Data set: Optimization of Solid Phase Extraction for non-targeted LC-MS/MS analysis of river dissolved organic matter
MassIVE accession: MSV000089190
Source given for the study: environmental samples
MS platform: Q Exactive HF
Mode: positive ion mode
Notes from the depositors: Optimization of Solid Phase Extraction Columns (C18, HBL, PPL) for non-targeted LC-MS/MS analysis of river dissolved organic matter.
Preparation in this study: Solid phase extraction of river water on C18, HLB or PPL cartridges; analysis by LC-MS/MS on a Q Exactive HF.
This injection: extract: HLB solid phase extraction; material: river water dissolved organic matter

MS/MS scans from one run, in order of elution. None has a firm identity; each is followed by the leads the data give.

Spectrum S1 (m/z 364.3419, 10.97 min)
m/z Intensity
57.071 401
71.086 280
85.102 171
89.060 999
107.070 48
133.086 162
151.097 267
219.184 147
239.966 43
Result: [M+NH4]+ of C20H42O4; a weak lead is 2-[2-(2-tetradecoxyethoxy)ethoxy]ethanol, CCCCCCCCCCCCCCOCCOCCOCCO or something close to it. Class: Organooxygen compounds. (p = 0.61).
Assigned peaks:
  57.071 C4H9+
  71.086 C5H11+
  85.102 C6H13+
  107.070 C4H11O3+
  151.097 C6H15O4+
Possible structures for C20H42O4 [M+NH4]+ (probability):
  2-[2-(2-tetradecoxyethoxy)ethoxy]ethanol, CCCCCCCCCCCCCCOCCOCCOCCO 61%
  other 39%

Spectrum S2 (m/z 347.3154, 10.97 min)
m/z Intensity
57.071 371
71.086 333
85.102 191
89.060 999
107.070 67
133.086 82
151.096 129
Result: Likely 2-[2-(2-tetradecoxyethoxy)ethoxy]ethanol, CCCCCCCCCCCCCCOCCOCCOCCO or a close isomer (C20H42O4, [M+H]+). (p = 0.71).
Assigned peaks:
  57.071 C4H9+
  71.086 C5H11+
  85.102 C6H13+
  107.070 C4H11O3+
  151.096 C6H15O4+
Possible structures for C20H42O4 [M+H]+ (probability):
  2-[2-(2-tetradecoxyethoxy)ethoxy]ethanol, CCCCCCCCCCCCCCOCCOCCOCCO 71%
  other 29%

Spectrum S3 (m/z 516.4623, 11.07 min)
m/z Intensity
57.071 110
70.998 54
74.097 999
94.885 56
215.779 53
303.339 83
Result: Tentative composition C30H62NO5+. (p = 0.83).
Assigned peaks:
  57.071 C4H9+
  74.097 C4H12N+

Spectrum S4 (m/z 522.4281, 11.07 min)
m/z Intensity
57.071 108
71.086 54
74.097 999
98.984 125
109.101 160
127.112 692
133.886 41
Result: Fragments with one fitting formula: 127.112 C8H15O+, 109.101 C8H13+, 74.097 C4H12N+, 71.086 C5H11+. Candidate ion formulas, none certain: C28H61NO5P+ (80% of fragment height).

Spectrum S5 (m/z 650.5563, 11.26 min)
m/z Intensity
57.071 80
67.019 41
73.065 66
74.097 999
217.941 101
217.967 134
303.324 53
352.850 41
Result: Fragments with one fitting formula: 74.097 C4H12N+, 73.065 C4H9O+. Candidate ion formulas, none certain: C36H76NO8+ (41% of fragment height).

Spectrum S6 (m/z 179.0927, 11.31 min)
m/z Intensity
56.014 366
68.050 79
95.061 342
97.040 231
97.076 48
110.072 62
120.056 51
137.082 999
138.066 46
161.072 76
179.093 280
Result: Ion C8H11N4O+, likely [M+H]+ of C8H10N4O; structure open. (p = 0.88).
Assigned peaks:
  56.014 C2H2NO+
  68.050 C4H6N+
  95.061 C5H7N2+ (C3H4N2O lost)
  97.040 C4H5N2O+ (C4H6N2 lost)
  97.076 C5H9N2+ (C3H2N2O lost)
  110.072 C5H8N3+ (C3H3NO lost)
  120.056 C6H6N3+ (C2H5NO lost)
  137.082 C6H9N4+ (C2H2O lost)
  138.066 C6H8N3O+ (C2H3N lost)
  179.093 precursor
Possible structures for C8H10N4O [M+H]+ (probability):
  5-methyl-3-[(4-methylpyrazol-1-yl)methyl]-1,2,4-oxadiazole, Cc1cnn(Cc2noc(C)n2)c1 11%
  5-methyl-3-[(5-methylpyrazol-1-yl)methyl]-1,2,4-oxadiazole, Cc1nc(Cn2nccc2C)no1 5%
  5-methyl-3-[(3-methylpyrazol-1-yl)methyl]-1,2,4-oxadiazole, Cc1ccn(Cc2noc(C)n2)n1 4%
  other 80%

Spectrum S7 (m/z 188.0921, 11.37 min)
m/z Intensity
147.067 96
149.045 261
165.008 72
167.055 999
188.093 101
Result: Likely siloxane background ion. (p = 0.95)

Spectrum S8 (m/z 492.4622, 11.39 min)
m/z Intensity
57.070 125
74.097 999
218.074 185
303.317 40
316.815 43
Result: Tentative composition C28H62NO5+. Another ion of the same compound would help confirm this. (p = 0.75).
Assigned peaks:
  57.070 C4H9+
  74.097 C4H12N+

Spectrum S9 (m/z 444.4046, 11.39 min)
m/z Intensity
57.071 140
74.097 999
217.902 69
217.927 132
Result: Tentative composition C26H54NO4+. (p = 0.86).
Assigned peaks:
  57.071 C4H9+
  74.097 C4H12N+
Possible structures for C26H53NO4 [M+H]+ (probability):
  (1-hydroxy-3-octadecoxypropan-2-yl) N-butylcarbamate, CCCCCCCCCCCCCCCCCCOCC(CO)OC(=O)NCCCC 20%
  other 80%

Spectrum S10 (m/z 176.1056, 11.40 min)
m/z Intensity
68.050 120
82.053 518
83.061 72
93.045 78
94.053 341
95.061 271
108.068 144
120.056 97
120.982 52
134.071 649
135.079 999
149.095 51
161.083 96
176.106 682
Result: Fragments with one fitting formula: 134.071 C7H8N3+, 120.056 C6H6N3+.

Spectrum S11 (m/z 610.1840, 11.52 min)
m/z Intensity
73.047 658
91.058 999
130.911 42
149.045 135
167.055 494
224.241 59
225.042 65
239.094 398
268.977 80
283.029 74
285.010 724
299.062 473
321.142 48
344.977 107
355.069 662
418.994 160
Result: Likely siloxane background ion. (p = 0.95)

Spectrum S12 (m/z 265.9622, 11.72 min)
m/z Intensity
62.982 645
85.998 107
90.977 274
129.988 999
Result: Likely inorganic or metal-containing ion. (p = 0.80)

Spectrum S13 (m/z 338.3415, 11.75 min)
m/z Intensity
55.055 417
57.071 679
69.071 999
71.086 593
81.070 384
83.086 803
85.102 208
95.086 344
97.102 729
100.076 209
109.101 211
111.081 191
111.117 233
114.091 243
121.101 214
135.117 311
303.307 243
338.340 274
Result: Probably FA 22:1 amide, C22H43NO, as [M+H]+. (p = 0.85).
Assigned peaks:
  55.055 C4H7+
  57.071 C4H9+
  69.071 C5H9+
  71.086 C5H11+
  81.070 C6H9+
  83.086 C6H11+
  85.102 C6H13+
  95.086 C7H11+
  97.102 C7H13+
  100.076 C5H10NO+
  109.101 C8H13+
  111.081 C7H11O+
  111.117 C8H15+
  114.091 C6H12NO+
  121.101 C9H13+
  135.117 C10H15+
  338.340 precursor

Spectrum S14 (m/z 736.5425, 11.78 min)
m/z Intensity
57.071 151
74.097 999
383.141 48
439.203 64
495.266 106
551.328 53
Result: Fragments with one fitting formula: 74.097 C4H12N+. Candidate ion formulas, none certain: C46H75NO4P+ (86% of fragment height).

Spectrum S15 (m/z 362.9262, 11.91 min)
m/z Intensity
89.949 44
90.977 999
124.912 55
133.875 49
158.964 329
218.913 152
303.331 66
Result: Likely inorganic or metal-containing ion. (p = 0.65)
